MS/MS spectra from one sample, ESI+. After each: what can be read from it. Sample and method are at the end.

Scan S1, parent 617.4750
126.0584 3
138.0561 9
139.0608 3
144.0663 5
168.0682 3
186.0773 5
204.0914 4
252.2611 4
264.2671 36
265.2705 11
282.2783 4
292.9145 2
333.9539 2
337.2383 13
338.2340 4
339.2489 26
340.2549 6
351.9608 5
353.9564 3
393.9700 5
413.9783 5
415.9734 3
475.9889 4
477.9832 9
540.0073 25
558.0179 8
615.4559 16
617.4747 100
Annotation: Ion formula probably C36H66NaO6+. This scan alone may not settle the call. tR 531 s.

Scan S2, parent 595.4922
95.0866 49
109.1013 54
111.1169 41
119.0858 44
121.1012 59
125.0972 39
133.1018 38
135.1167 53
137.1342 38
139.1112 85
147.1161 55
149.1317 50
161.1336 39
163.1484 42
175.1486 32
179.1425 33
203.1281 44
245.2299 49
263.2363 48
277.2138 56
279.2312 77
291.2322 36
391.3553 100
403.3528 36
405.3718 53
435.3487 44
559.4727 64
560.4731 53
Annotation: Ion formula probably C36H67O6+. tR 532 s.
Structure candidates for C36H66O6 [M+H]+, most likely first: 13,24-dioxohexatriacontanedioic acid, O=C(O)CCCCCCCCCCCC(=O)CCCCCCCCCCC(=O)CCCCCCCCCCCC(=O)O 0.04; CCCCCCC(O)CC=CCCCCCCC(C(=O)O)C(=CCCCCCCCCO)CCCCCCCC(=O)O 0.03; other 0.93
Peaks: 95.0866 C7H11+; 109.1013 C8H13+; 111.1169 C8H15+; 119.0858 C9H11+; 121.1012 C9H13+; 125.0972 C8H13O+; 133.1018 C10H13+; 135.1167 C10H15+; 139.1112 C9H15O+; 161.1336 C12H17+; 163.1484 C12H19+; 175.1486 C13H19+; 179.1425 C12H19O+; 203.1281 C10H19O4+; 291.2322 C19H31O2+; 405.3718 C27H49O2+; 435.3487 C27H47O4+; 559.4727 C36H63O4+

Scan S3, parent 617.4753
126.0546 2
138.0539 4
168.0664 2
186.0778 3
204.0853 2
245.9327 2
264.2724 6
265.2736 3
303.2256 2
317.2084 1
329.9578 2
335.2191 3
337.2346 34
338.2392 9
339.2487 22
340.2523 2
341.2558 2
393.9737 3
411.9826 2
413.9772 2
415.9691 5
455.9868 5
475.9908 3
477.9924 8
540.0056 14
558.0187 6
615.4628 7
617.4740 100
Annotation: Ion formula probably C36H66NaO6+. This scan alone may not settle the call. tR 533 s.

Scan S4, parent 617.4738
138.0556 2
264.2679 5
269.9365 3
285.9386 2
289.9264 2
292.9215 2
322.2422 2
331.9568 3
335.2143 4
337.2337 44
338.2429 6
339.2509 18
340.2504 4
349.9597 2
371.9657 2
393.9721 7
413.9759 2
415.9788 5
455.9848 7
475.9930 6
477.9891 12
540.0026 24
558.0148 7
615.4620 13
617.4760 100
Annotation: Ion formula probably C36H66NaO6+. This scan alone may not settle the call. tR 535 s.

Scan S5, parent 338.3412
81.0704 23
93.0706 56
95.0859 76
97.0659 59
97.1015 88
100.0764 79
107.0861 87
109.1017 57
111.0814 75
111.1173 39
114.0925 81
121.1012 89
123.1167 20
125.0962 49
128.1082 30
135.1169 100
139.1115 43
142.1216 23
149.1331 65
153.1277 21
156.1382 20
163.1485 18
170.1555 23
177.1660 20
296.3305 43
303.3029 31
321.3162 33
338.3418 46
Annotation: A weak lead: FA 22:1 amide, C22H43NO, [M+H]+. tR 544 s.
Peaks: 81.0704 C6H9+; 93.0706 C7H9+; 95.0859 C7H11+; 97.0659 C6H9O+; 97.1015 C7H13+; 100.0764 C5H10NO+; 107.0861 C8H11+; 109.1017 C8H13+; 111.0814 C7H11O+; 111.1173 C8H15+; 114.0925 C6H12NO+; 121.1012 C9H13+; 123.1167 C9H15+; 125.0962 C8H13O+; 135.1169 C10H15+; 139.1115 C9H15O+; 149.1331 C11H17+; 153.1277 C10H17O+; 156.1382 C9H18NO+; 163.1485 C12H19+; 296.3305 C20H42N+; 321.3162 C22H41O+; 338.3418 precursor

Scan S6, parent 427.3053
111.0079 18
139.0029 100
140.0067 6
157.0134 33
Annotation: Ion formula probably C24H43O6+. Another ion of the same compound would help confirm this. tR 545 s.
Peaks: 111.0079 C5H3O3+; 157.0134 C6H5O5+

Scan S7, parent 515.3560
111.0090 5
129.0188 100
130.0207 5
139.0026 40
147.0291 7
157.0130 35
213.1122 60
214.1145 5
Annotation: Likely Butyryl trihexyl citrate, CCCCCCOC(=O)CC(CC(=O)OCCCCCC)(OC(=O)CCC)C(=O)OCCCCCC (C28H50O8, [M+H]+). Class: Carboxylic acids and derivatives. tR 552 s.
Structure candidates for C28H50O8 [M+H]+, most likely first: Butyryl trihexyl citrate, CCCCCCOC(=O)CC(CC(=O)OCCCCCC)(OC(=O)CCC)C(=O)OCCCCCC 0.81; other 0.19
Peaks: 129.0188 C5H5O4+; 147.0291 C5H7O5+; 157.0130 C6H5O5+; 213.1122 C11H17O4+

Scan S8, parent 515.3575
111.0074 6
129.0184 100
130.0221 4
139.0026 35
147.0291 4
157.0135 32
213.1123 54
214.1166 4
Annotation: Likely Butyryl trihexyl citrate, CCCCCCOC(=O)CC(CC(=O)OCCCCCC)(OC(=O)CCC)C(=O)OCCCCCC (C28H50O8, [M+H]+). Class: Carboxylic acids and derivatives. tR 553 s.
Structure candidates for C28H50O8 [M+H]+, most likely first: Butyryl trihexyl citrate, CCCCCCOC(=O)CC(CC(=O)OCCCCCC)(OC(=O)CCC)C(=O)OCCCCCC 0.81; other 0.19
Peaks: 111.0074 C5H3O3+; 129.0184 C5H5O4+; 147.0291 C5H7O5+; 157.0135 C6H5O5+; 213.1123 C11H17O4+

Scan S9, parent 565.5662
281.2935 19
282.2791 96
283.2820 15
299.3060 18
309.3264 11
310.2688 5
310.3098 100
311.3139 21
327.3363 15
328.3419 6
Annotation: Likely N-[2-(hexadecanoylamino)ethyl]octadecanamide, CCCCCCCCCCCCCCCCCC(=O)NCCNC(=O)CCCCCCCCCCCCCCC or a close isomer (C36H72N2O2, [M+H]+). tR 558 s.
Structure candidates for C36H72N2O2 [M+H]+, most likely first: N-[2-(hexadecanoylamino)ethyl]octadecanamide, CCCCCCCCCCCCCCCCCC(=O)NCCNC(=O)CCCCCCCCCCCCCCC 0.72; other 0.28
Peaks: 282.2791 C18H36NO+; 299.3060 C18H39N2O+; 309.3264 C20H41N2+; 310.3098 C20H40NO+; 327.3363 C20H43N2O+

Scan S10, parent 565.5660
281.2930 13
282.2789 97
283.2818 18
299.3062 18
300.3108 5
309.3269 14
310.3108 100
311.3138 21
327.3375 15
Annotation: Likely N-[2-(hexadecanoylamino)ethyl]octadecanamide, CCCCCCCCCCCCCCCCCC(=O)NCCNC(=O)CCCCCCCCCCCCCCC or a close isomer (C36H72N2O2, [M+H]+). Class: Fatty Acyls. tR 562 s.
Structure candidates for C36H72N2O2 [M+H]+, most likely first: N-[2-(hexadecanoylamino)ethyl]octadecanamide, CCCCCCCCCCCCCCCCCC(=O)NCCNC(=O)CCCCCCCCCCCCCCC 0.73; other 0.27
Peaks: 282.2789 C18H36NO+; 299.3062 C18H39N2O+; 309.3269 C20H41N2+; 310.3108 C20H40NO+; 327.3375 C20H43N2O+

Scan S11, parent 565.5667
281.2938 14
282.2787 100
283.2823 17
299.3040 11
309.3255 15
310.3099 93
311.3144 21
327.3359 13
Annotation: Likely N-[2-(hexadecanoylamino)ethyl]octadecanamide, CCCCCCCCCCCCCCCCCC(=O)NCCNC(=O)CCCCCCCCCCCCCCC or a close isomer (C36H72N2O2, [M+H]+). This scan alone may not settle the call. tR 564 s.
Structure candidates for C36H72N2O2 [M+H]+, most likely first: N-[2-(hexadecanoylamino)ethyl]octadecanamide, CCCCCCCCCCCCCCCCCC(=O)NCCNC(=O)CCCCCCCCCCCCCCC 0.72; other 0.28
Peaks: 282.2787 C18H36NO+; 310.3099 C20H40NO+

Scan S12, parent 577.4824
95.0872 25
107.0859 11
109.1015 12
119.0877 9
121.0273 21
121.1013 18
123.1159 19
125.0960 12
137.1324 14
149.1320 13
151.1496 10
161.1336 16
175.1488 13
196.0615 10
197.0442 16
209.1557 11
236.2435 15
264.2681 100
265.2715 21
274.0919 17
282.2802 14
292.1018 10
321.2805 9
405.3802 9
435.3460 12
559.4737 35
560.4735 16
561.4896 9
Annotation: Ion formula probably C36H65O5+. Some main peaks are unassigned, so the spectrum may be mixed. tR 565 s.

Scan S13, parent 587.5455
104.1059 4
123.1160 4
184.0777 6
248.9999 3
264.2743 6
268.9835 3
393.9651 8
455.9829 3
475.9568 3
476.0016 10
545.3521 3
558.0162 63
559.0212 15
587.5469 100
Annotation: Ion formula C36H72N2NaO2+; adduct and structure open. Another ion of the same compound would help confirm this. tR 565 s.

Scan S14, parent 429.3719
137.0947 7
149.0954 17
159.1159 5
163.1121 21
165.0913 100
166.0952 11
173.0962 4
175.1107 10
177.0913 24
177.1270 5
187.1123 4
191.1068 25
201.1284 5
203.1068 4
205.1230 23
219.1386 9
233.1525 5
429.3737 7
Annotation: Likely formula C29H48O2 ([M+H]+, ion C29H49O2+). Class: Prenol lipids. tR 581 s.
Structure candidates for C29H48O2 [M+H]+, most likely first: C=C(C)CCCC(C)CCCC(C)CCCC1(C)CCc2c(C)c(O)c(C)c(C)c2O1 0.30; C=C(C)C(CCC(C)CCCC(C)C)CCC1(C)CCc2c(C)c(O)c(C)c(C)c2O1 0.03; other 0.67
Peaks: 149.0954 C10H13O+; 163.1121 C11H15O+; 165.0913 C10H13O2+; 173.0962 C12H13O+; 177.0913 C11H13O2+; 177.1270 C12H17O+; 187.1123 C13H15O+; 191.1068 C12H15O2+; 201.1284 C14H17O+; 203.1068 C13H15O2+; 205.1230 C13H17O2+; 219.1386 C14H19O2+; 429.3737 precursor

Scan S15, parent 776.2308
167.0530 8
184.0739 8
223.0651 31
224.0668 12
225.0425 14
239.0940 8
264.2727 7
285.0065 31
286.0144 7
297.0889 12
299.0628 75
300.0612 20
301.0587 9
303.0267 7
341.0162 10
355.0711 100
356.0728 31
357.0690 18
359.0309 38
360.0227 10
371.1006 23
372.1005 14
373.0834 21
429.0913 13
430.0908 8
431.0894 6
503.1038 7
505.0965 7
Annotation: Reads as siloxane background ion. tR 582 s.

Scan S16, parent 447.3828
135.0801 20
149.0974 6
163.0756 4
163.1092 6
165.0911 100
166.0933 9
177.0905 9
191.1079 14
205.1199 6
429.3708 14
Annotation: Likely formula C29H50O3 ([M+H]+, ion C29H51O3+). Class: Prenol lipids. tR 593 s.
Structure candidates for C29H50O3 [M+H]+, most likely first: Tocopherylquinone, CC1=C(C)C(=O)C(CCC(C)(O)CCCC(C)CCCC(C)CCCC(C)C)=C(C)C1=O 0.50; CC1=C(C)C(=O)C2(CCC(C)CCCC(C)CCCC(C)CCCC(C)C)OC2(C)C1=O 0.06; CC1=C(C)C2=C(CCC(C)(CCCC(C)CCCC(C)CCCC(C)C)O2)C(C)(O)C1=O 0.06; Cc1c(O)c(C)c2c(c1CO)OC(C)(CCCC(C)CCCC(C)CCCC(C)C)CC2 0.05; CC1=C(C)C(C)(O)C(=O)C2=C1OC(C)(CCCC(C)CCCC(C)CCCC(C)C)CC2 0.04; other 0.29
Peaks: 135.0801 C9H11O+; 149.0974 C10H13O+; 163.0756 C10H11O2+; 165.0911 C10H13O2+; 177.0905 C11H13O2+; 191.1079 C12H15O2+

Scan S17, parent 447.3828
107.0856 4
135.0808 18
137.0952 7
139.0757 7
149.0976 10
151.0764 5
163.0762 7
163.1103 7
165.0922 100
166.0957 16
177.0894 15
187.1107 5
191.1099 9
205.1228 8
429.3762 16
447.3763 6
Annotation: Likely formula C29H50O3 ([M+H]+, ion C29H51O3+). This scan alone may not settle the call. tR 594 s.
Structure candidates for C29H50O3 [M+H]+, most likely first: Cc1c(C)c2c(c(C)c1O)CCC(C)(CCCC(C)CC(O)CC(C)CCCC(C)C)O2 0.24; Cc1c(C)c2c(c(C)c1O)CCC(C)(CCCC(C)CCCC(C)CCC(O)C(C)C)O2 0.05; 13-hydroxy-alpha-tocopherol, Cc1c(C)c2c(c(C)c1O)CCC(C)(CCCC(C)CCCC(C)CCCC(C)CO)O2 0.05; Cc1c(C)c2c(c(C)c1O)CCC(C)(CCCC(C)CCCC(C)CCCC(C)(C)O)O2 0.04; other 0.62
Peaks: 107.0856 C8H11+; 135.0808 C9H11O+; 139.0757 C8H11O2+; 151.0764 C9H11O2+; 163.0762 C10H11O2+; 165.0922 C10H13O2+; 205.1228 C13H17O2+

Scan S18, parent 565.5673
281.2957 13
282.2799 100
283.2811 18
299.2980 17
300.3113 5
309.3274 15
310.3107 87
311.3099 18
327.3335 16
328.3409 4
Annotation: Likely N-[2-(hexadecanoylamino)ethyl]octadecanamide, CCCCCCCCCCCCCCCCCC(=O)NCCNC(=O)CCCCCCCCCCCCCCC or a close isomer (C36H72N2O2, [M+H]+). tR 595 s.
Structure candidates for C36H72N2O2 [M+H]+, most likely first: N-[2-(hexadecanoylamino)ethyl]octadecanamide, CCCCCCCCCCCCCCCCCC(=O)NCCNC(=O)CCCCCCCCCCCCCCC 0.72; other 0.28
Peaks: 281.2957 C18H37N2+; 282.2799 C18H36NO+; 309.3274 C20H41N2+; 310.3107 C20H40NO+

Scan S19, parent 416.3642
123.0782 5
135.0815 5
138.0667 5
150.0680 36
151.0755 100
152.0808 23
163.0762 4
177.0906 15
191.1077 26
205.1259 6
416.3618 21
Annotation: Fragments with one fitting formula: 138.0667 C6H8N3O+. Formula candidates: C24H51NO2P+, score 0.16. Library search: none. tR 596 s.

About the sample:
Organism: Homo sapiens
Acquired on: maXis
Material: plasma
Dataset: S aureus infection biomarkers
Accession: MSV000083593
